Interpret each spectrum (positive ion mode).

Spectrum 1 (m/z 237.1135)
105.0693 999 C8H9+
133.1007 930 C10H13+
145.1005 641 C11H13+
55.0173 446 C3H3O+
131.0849 377 C10H11+
130.0775 313 C10H10+•
79.0540 263 C6H7+
91.0530 244 C7H7+
191.0878 194
55.0534 172 C4H7+
116.0611 168 C9H8+•
149.9062 141
115.0533 139 C9H7+
209.1063 138
What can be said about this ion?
C13H17O4+; most likely C13H16O4 as [M+H]+. No structure assigned. Confidence 0.70. Elutes at 184 s.

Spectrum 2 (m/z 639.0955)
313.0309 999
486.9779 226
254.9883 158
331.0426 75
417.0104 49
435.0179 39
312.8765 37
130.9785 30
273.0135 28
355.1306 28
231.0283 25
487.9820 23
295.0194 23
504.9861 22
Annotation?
C28H24NaO16+; most likely C14H12O8 as [2M+Na]+. No structure assigned. Another ion of the same compound would help confirm this. Confidence 0.84. Elutes at 176 s.

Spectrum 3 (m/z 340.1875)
70.0644 999 C4H8N+
86.0963 624 C5H12N+
181.0969 309 C9H13N2O2+
209.0926 260 C10H13N2O3+
132.1021 136 C6H14NO2+
120.0806 87 C8H10N+
230.0823 85
229.1534 83 C11H21N2O3+
296.0180 77
280.1472 72
87.0992 70
98.0961 56 C6H12N+
262.1233 37
181.0638 37
Which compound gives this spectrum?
Tentatively CCC(C)C(NC(=O)C1CCC(=O)N1)C(=O)N1CCCC1C(=O)O or a related isomer (C16H25N3O5, [M+H]+). Confidence 0.50. Elutes at 171 s.
Ranked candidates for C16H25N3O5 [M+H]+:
  0.06 CCC(C)C(NC(=O)C1CCC(=O)N1)C(=O)N1CCCC1C(=O)O
  0.03 CC(C)CC(NC(=O)C1CCCN1C(=O)C1CCC(=O)N1)C(=O)O (in silico)
  0.03 CCC(C)C(NC(=O)C1CCCN1C(=O)C1CCC(=O)N1)C(=O)O (in silico)
  0.88 something else

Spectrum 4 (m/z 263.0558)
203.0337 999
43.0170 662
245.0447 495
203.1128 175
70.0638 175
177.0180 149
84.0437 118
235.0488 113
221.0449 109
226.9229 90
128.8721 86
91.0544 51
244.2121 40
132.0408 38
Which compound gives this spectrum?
Neutral losses: C2H4O2 to 203.0337. By mass alone: 91.0544 C7H7+, 84.0437 C4H6NO+, 70.0638 C4H8N+, 43.0170 C2H3O+. No formula scored well. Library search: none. Elutes at 168 s.

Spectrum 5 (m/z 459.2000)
459.1982 999 C23H32NaO8+ (precursor)
299.0886 374 C15H16NaO5+
357.1310 253
441.1872 235 C23H30NaO7+
339.1187 232 C18H20NaO5+
321.1094 56 C20H17O4+
183.1018 28 C10H15O3+
292.1350 28
285.0807 27
281.0772 26 C15H14NaO4+
201.0541 25 C12H9O3+
287.0905 23 C16H15O5+
130.0618 21
270.0875 20
Identity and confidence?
Ion formula probably C23H32NaO8+. Confidence 0.51. Elutes at 260 s.

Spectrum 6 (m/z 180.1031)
41.0380 999 C3H5+
69.0328 399 C4H5O+
80.0494 300 C5H6N+
94.0650 283 C6H8N+
53.0384 280 C4H5+
67.0531 213 C5H7+
55.0541 199 C4H7+
91.0536 181 C7H7+
68.0491 176 C4H6N+
82.0652 165 C5H8N+
43.0531 164 C3H7+
55.0174 144 C3H3O+
43.0167 128 C2H3O+
112.0750 110 C6H10NO+
Which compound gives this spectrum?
C10H14NO2+; most likely C10H13NO2 as [M+H]+. No structure assigned. Confidence 0.83. Elutes at 203 s.

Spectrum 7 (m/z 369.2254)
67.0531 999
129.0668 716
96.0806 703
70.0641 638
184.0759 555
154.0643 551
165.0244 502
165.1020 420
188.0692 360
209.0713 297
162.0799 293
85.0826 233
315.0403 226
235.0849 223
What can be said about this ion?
By mass alone: 96.0806 C6H10N+, 70.0641 C4H8N+. No formula scored well. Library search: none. Elutes at 235 s.

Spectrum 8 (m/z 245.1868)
86.0963 999 C5H12N+
245.1866 147 C12H25N2O3+ (precursor)
132.1016 108 C6H14NO2+
199.1810 33
Annotation?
Tentatively Leucylleucine, CC(C)CC(N)C(=O)NC(CC(C)C)C(=O)O or a related isomer (C12H24N2O3, [M+H]+). Confidence 0.55. Elutes at 137 s.
Ranked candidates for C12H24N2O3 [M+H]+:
  0.55 Leucylleucine, CC(C)CC(N)C(=O)NC(CC(C)C)C(=O)O
  0.05 H-Leu-Ile-OH, CCC(C)C(NC(=O)C(N)CC(C)C)C(=O)O
  0.04 H-Ile-Leu-OH, CCC(C)C(N)C(=O)NC(CC(C)C)C(=O)O
  0.03 Isoleucylisoleucine, CCC(C)C(N)C(=O)NC(C(=O)O)C(C)CC
  0.33 something else

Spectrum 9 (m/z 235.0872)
235.0859 999 C15H11N2O+ (precursor)
207.0922 340 C14H11N2+
206.0840 210 C14H10N2+•
167.0507 45
208.0939 41
217.0499 38
189.0543 31
70.0650 30
153.9570 17
157.0991 14
198.9334 14
165.0153 12
136.0735 11
148.0743 8
Best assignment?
C15H11N2O+; most likely C15H10N2O as [M+H]+. No structure assigned. A better scan would help confirm this. Confidence 0.92. Elutes at 235 s.
Ranked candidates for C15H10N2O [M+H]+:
  0.07 1-(furan-3-yl)-9H-pyrido[3,4-b]indole, c1ccc2c(c1)[nH]c1c(-c3ccoc3)nccc12
  0.03 2,10-dihydropyrrolo[2,3-a]carbazole-3-carbaldehyde, O=CC1=c2ccc3c([nH]c4ccccc43)c2=NC1
  0.03 1-(furan-2-yl)-9H-pyrido[3,4-b]indole, c1coc(-c2nccc3c2[nH]c2ccccc23)c1
  0.87 something else

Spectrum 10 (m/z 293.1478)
196.0945 999 C8H15NNaO3+
293.1460 931 C13H22N2NaO4+ (precursor)
138.0531 756 C5H9NNaO2+
121.0823 377
125.0235 348 C6H5O3+
85.0284 291 C4H5O2+
120.0797 255 C8H10N+
176.0333 232
191.0479 196
275.0438 184
247.1006 146
229.0409 130
55.0172 129 C3H3O+
119.0485 125 C8H7O+
Best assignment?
C13H22N2NaO4+; most likely C13H22N2O4 as [M+Na]+. No structure assigned. A better scan would help confirm this. Confidence 0.90. Elutes at 190 s.

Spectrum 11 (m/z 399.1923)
199.1349 999 C14H17N+•
157.0878 858 C11H11N+•
182.0809 819 C9H12NO3+
159.0789 670 C11H11O+
172.1124 660 C12H14N+
240.1363 602 C16H18NO+
214.1599 592
171.1056 481
210.1274 470 C15H16N+
169.0861 361 C9H13O3+
110.9741 357
72.0815 289 C4H10N+
200.1065 283 C13H14NO+
225.1142 280 C15H15NO+•
What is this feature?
Ion formula probably C22H27N2O5+. Confidence 0.58. Elutes at 231 s.

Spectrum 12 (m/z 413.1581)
285.0746 999 C16H13O5+
107.0183 894
225.0521 514 C12H10NaO3+
179.0850 451 C14H11+
317.8597 265
248.0888 135
Which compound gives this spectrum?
Ion formula probably C21H26NaO7+. Confidence 0.71. Elutes at 278 s.

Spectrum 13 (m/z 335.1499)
335.1493 999 C18H23O6+ (precursor)
139.0378 672 C7H7O3+
75.0436 418 C3H7O2+
231.1012 261 C14H15O3+
261.1115 254 C15H17O4+
217.0829 195
151.0741 178 C9H11O2+
57.0325 151 C3H5O+
167.0691 148 C9H11O3+
81.0327 145 C5H5O+
243.1020 135 C15H15O3+
155.0690 131 C8H11O3+
83.0486 125 C5H7O+
191.0706 108 C11H11O3+
Annotation?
Tentatively Asteltoxin G, COc1cc(=O)oc(C=CC=CC=CC2OCC(C)(O)C2O)c1C or a related isomer (C18H22O6, [M+H]+). Confidence 0.51. Elutes at 259 s.
Ranked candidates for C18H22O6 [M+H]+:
  0.40 Asteltoxin G, COc1cc(=O)oc(C=CC=CC=CC2OCC(C)(O)C2O)c1C
  0.03 COc1cc(C=CC=CC=CC2OCC(C)(O)C2O)oc(=O)c1C (in silico)
  0.57 something else

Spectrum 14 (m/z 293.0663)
189.0165 999
204.0410 836 C11H8O4+•
176.0450 711 C10H8O3+•
217.0116 709
83.0486 550 C5H7O+
151.0027 506
77.0385 496 C6H5+
190.0248 494 C10H6O4+•
218.0204 474 C11H6O5+•
161.0232 440 C9H5O3+
134.0335 429
69.0698 347
225.0731 342
67.0537 310 C5H7+
Annotation?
C14H13O7+; most likely C14H12O7 as [M+H]+. No structure assigned. Confidence 0.88. Elutes at 244 s.

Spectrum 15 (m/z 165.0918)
65.0380 999 C5H5+
91.2572 156
44.9772 91
70.9424 58
What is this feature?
Composition C10H13O2+; not identified further. Confidence 0.95. Elutes at 238 s.

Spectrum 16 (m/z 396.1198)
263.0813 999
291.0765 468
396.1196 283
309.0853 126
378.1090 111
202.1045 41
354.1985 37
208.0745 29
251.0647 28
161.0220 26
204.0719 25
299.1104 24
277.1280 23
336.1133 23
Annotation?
Tentative formulas, best first: C16H24NNaO7P+, score 0.59. Top candidate: [M+Na]+ of C16H24NO7P. Assuming C16H24NNaO7P+: fragment formulas: 378.1090 C16H22NNaO6P+, 202.1045 C7H17NNaO4+. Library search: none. Elutes at 263 s.

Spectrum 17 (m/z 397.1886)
397.1871 999 C21H25N4O4+ (precursor)
241.0850 600 C15H13O3+
98.0592 223 C5H8NO+
140.0812 91 C6H10N3O+
338.1392 83 C20H20NO4+
157.1075 81 C6H13N4O+
72.0806 67 C4H10N+
97.0755 58 C5H9N2+
134.0572 57
361.0746 39
265.1537 37 C14H21N2O3+
267.0664 33
271.0941 32
268.1125 31 C20H14N+
Which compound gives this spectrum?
Ion formula probably C21H25N4O4+. Confidence 0.59. Elutes at 204 s.

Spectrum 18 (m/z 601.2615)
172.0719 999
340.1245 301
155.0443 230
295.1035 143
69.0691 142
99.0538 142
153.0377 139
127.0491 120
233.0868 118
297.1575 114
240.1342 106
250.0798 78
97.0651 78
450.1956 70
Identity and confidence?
By mass alone: 155.0443 C6H7N2O3+, 127.0491 C5H7N2O2+, 97.0651 C6H9O+, 69.0691 C5H9+. No formula scored well. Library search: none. Elutes at 229 s.

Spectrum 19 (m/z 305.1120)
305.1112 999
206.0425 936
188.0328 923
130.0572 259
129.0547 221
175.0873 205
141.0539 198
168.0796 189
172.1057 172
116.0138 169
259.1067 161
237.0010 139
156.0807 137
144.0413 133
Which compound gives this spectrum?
By mass alone: 156.0807 C11H10N+, 129.0547 C6H9O3+. No formula scored well. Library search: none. Elutes at 170 s.

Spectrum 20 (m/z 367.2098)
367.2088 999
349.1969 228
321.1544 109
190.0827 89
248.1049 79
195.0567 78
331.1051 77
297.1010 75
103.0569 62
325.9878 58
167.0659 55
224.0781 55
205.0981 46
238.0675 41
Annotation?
Neutral losses: H2O to 349.1969. No formula scored well. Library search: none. Elutes at 234 s.

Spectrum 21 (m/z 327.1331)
327.1325 999 C16H20N2NaO4+ (precursor)
230.0783 162 C11H13NNaO3+
138.0524 105 C5H9NNaO2+
281.1469 45
290.9201 45
116.0699 42 C5H10NO2+
126.0530 41 C4H9NNaO2+
86.0963 40 C5H12N+
268.0623 38
116.1066 34 C6H14NO+
286.2820 32
225.0090 28
191.0711 27
127.0367 25 C4H8NaO3+
Annotation?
Ion formula probably C16H20N2NaO4+. Confidence 0.74. Elutes at 219 s.
Ranked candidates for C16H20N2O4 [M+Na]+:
  0.11 CC(=O)NC(Cc1ccccc1)C(=O)N1CCCC1C(=O)O
  0.89 something else

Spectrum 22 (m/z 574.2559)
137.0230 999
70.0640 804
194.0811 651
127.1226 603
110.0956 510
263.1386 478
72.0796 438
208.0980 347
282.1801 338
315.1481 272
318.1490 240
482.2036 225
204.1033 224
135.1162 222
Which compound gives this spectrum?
By mass alone: 135.1162 C10H15+, 127.1226 C7H15N2+, 110.0956 C7H12N+, 72.0796 C4H10N+, 70.0640 C4H8N+. No formula scored well. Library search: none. Elutes at 254 s.

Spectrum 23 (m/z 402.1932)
108.0551 999 C5H6N3+
171.0917 894 C11H11N2+
69.0691 629 C5H9+
130.0649 589 C9H8N+
144.0815 546
145.0755 531 C9H9N2+
261.1146 429 C18H15NO+•
163.0620 375
109.0631 362 C5H7N3+•
79.0291 312 C4H3N2+
162.0293 306 C7H4N3O2+
169.0750 305 C11H9N2+
334.1273 302 C18H16N5O2+
154.0646 296 C11H8N+
Best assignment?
Ion formula probably C23H24N5O2+. Confidence 0.70. Elutes at 269 s.

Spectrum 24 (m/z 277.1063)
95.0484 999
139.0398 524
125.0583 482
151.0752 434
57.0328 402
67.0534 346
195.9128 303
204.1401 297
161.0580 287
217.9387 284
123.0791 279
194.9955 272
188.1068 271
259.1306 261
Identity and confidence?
By mass alone: 67.0534 C5H7+, 57.0328 C3H5O+. No formula scored well. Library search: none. Elutes at 261 s.

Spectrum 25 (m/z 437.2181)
43.0168 999 C2H3O+
83.0484 985 C5H7O+
139.0393 969 C7H7O3+
109.0633 964 C7H9O+
151.0757 844 C9H11O2+
167.0700 725 C9H11O3+
135.0796 712 C9H11O+
57.0328 691 C3H5O+
57.0692 646 C4H9+
147.0801 625 C10H11O+
95.0840 601
179.0704 532 C10H11O3+
81.0699 524 C6H9+
133.0631 522
Annotation?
Ion formula probably C23H33O8+. Confidence 0.55. Elutes at 272 s.

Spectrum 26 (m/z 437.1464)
291.0764 999 C17H11N2O3+
263.0815 600 C16H11N2O2+
419.1344 376 C22H19N4O5+
437.1450 255 C22H21N4O6+ (precursor)
420.1200 214 C22H18N3O6+
309.0859 137 C17H13N2O4+
308.1021 120 C17H14N3O3+
247.0845 97 C16H11N2O+
374.1135 72 C21H16N3O4+
402.1060 71 C22H16N3O5+
262.0973 59 C16H12N3O+
281.0943 47
86.0949 43
95.0496 41 C6H7O+
What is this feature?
Ion formula probably C22H21N4O6+. Confidence 0.72. Elutes at 250 s.
Ranked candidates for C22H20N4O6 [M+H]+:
  0.08 NC(=O)CCC(NC(=O)c1cc2c([nH]c3ccccc32)c(-c2ccc(CO)o2)n1)C(=O)O (in silico)
  0.08 NC(=O)CCC(NC(=O)CN1C(=O)c2ccccc2N2C(=O)c3ccccc3C12)C(=O)O (in silico)
  0.84 something else

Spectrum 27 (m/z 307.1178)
139.0394 999 C7H7O3+
159.0425 890 C10H7O2+
307.1159 889 C16H19O6+ (precursor)
227.1058 723 C15H15O2+
261.1131 565
83.0486 536 C5H7O+
69.0333 524 C4H5O+
151.0748 420 C9H11O2+
243.1005 351 C15H15O3+
199.1112 343 C14H15O+
219.1007 334 C13H15O3+
157.1008 334 C12H13+
222.0537 298
111.0438 274 C6H7O2+
What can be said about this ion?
Ion formula probably C16H19O6+. Confidence 0.55. Elutes at 282 s.

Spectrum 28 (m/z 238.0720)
142.0498 999 C6H8NO3+
164.0702 242 C9H10NO2+
114.0546 213 C5H8NO2+
84.0437 127 C4H6NO+
238.0705 125 C11H12NO5+ (precursor)
192.0645 54 C10H10NO3+
197.1287 44
170.0444 40
68.0496 35
146.0594 25
125.0464 23
Best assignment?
[M+H]+ of C11H11NO5; best candidate, uncertain: O=C(CN1C(=O)CCC1C(=O)O)c1ccco1. Confidence 0.68. Elutes at 137 s.
Ranked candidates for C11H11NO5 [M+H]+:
  0.68 O=C(CN1C(=O)CCC1C(=O)O)c1ccco1
  0.32 something else

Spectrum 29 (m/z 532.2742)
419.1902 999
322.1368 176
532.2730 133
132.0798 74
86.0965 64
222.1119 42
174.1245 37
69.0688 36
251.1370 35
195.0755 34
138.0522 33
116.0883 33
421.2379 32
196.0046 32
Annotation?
By mass alone: 132.0798 C9H10N+, 86.0965 C5H12N+. No formula scored well. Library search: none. Elutes at 228 s.

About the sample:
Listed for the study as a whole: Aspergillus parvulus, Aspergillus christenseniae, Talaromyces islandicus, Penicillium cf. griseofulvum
Acquired on: 6545 Q-TOF LC/MS
Study: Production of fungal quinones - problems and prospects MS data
